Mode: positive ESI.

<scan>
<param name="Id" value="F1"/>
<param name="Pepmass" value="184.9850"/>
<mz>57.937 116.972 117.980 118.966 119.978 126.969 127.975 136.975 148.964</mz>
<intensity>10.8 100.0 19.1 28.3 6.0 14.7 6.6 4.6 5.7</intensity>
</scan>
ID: Reads as inorganic or metal-containing ion. (p = 0.80). It comes off at 693 s.

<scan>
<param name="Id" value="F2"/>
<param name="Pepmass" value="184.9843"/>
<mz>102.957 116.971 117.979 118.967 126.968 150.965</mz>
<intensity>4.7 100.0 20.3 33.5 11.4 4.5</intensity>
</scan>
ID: Reads as inorganic or metal-containing ion. (p = 0.80). It comes off at 707 s.

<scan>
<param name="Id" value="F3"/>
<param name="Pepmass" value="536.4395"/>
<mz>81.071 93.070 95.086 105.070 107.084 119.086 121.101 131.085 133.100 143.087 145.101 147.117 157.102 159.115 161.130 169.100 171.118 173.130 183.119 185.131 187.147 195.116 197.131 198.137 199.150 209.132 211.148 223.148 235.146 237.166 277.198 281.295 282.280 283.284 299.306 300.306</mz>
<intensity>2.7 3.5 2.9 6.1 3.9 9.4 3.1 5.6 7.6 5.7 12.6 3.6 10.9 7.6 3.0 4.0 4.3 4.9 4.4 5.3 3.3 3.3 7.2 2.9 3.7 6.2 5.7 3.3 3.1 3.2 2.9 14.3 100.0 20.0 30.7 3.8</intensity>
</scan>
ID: Low-mass fragments fit 145.101 C11H13+, 131.085 C10H11+, 119.086 C9H11+, 105.070 C8H9+. Formula: undetermined. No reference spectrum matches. It comes off at 717 s.

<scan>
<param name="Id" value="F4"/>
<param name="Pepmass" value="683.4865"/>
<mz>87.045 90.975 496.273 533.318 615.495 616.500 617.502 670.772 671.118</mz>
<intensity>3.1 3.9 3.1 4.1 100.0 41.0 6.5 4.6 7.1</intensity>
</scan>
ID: Tentative formulas, best first: C46H67O2S+, score 0.42. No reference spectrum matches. It comes off at 722 s.

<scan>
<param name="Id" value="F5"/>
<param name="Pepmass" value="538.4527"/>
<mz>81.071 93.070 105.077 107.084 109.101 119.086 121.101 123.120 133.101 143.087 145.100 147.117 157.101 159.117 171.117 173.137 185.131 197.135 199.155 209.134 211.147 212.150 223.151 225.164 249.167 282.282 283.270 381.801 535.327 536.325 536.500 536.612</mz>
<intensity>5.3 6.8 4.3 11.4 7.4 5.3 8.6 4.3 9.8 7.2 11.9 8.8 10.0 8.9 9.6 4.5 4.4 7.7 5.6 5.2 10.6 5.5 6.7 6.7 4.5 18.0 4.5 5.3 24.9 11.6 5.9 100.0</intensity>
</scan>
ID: Low-mass fragments fit 171.117 C13H15+, 159.117 C12H15+, 157.101 C12H13+, 133.101 C10H13+, 121.101 C9H13+, 119.086 C9H11+, 109.101 C8H13+, 93.070 C7H9+. Formula: undetermined. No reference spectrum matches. It comes off at 738 s.

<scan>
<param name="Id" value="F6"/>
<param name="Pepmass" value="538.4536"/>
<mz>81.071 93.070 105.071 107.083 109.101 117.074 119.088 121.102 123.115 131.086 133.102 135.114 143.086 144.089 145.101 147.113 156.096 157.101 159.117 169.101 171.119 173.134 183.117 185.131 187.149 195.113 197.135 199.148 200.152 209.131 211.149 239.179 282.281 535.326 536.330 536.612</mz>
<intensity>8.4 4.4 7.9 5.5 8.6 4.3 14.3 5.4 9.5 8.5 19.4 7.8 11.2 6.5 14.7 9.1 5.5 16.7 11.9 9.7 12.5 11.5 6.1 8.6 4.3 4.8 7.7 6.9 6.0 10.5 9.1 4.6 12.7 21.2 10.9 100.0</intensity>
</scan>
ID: Low-mass fragments fit 169.101 C13H13+, 159.117 C12H15+, 157.101 C12H13+, 147.113 C6H15N2O2+, 145.101 C11H13+, 109.101 C8H13+. Formula: undetermined. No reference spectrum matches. It comes off at 743 s.

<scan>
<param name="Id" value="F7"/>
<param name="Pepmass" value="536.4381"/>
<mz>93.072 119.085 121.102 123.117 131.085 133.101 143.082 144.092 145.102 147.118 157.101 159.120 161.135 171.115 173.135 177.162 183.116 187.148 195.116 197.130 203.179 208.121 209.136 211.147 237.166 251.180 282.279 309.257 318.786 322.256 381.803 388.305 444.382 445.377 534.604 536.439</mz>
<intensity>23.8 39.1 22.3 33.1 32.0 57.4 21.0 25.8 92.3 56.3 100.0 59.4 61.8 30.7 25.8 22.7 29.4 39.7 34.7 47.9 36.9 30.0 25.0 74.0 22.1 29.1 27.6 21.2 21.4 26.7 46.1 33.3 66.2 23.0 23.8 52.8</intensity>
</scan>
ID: Low-mass fragments fit 157.101 C12H13+, 143.082 C6H11N2O2+, 133.101 C10H13+, 131.085 C10H11+, 123.117 C9H15+, 121.102 C9H13+. Formula: undetermined. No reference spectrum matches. It comes off at 781 s.

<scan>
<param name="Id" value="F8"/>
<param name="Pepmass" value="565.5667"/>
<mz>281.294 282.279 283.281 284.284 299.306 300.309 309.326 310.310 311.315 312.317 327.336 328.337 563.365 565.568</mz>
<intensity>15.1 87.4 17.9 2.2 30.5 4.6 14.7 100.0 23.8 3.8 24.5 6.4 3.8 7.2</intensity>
<assignment>"C18H37N2+" "C18H36NO+" "" "" "C18H39N2O+" "" "C20H41N2+" "C20H40NO+" "" "" "C20H43N2O+" "" "" "C36H73N2O2+ precursor"</assignment>
</scan>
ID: Tentatively N-[2-(hexadecanoylamino)ethyl]octadecanamide, CCCCCCCCCCCCCCCCCC(=O)NCCNC(=O)CCCCCCCCCCCCCCC or a related isomer (C36H72N2O2, [M+H]+). Likely class: Fatty Acyls. (p = 0.64). It comes off at 786 s.
Candidates for C36H72N2O2 [M+H]+, with the chance of each: 0.64 N-[2-(hexadecanoylamino)ethyl]octadecanamide, CCCCCCCCCCCCCCCCCC(=O)NCCNC(=O)CCCCCCCCCCCCCCC | 0.36 not listed

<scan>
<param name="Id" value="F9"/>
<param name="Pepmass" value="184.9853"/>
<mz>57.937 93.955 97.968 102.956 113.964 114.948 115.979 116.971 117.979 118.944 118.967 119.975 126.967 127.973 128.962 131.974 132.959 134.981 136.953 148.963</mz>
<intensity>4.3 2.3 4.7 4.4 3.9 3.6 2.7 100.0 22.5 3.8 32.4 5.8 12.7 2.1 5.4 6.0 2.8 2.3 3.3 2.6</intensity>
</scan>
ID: Reads as inorganic or metal-containing ion. (p = 0.80). It comes off at 792 s.

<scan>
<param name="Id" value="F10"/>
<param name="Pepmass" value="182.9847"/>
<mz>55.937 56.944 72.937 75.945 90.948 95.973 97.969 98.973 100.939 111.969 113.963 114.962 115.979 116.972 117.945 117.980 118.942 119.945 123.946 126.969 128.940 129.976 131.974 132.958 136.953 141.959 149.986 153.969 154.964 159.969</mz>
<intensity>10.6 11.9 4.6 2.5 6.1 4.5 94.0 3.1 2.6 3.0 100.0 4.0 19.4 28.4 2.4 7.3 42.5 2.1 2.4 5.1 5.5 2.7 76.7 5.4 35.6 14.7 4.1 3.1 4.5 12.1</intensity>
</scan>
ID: Reads as inorganic or metal-containing ion. (p = 0.80). It comes off at 809 s.

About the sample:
Source given for the study: food metagenome
Mass spectrometer: maXis
Material: food
Method: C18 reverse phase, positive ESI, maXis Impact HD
Extract: ethanol-water
Project: GFOP - Food - Plate1-26;28
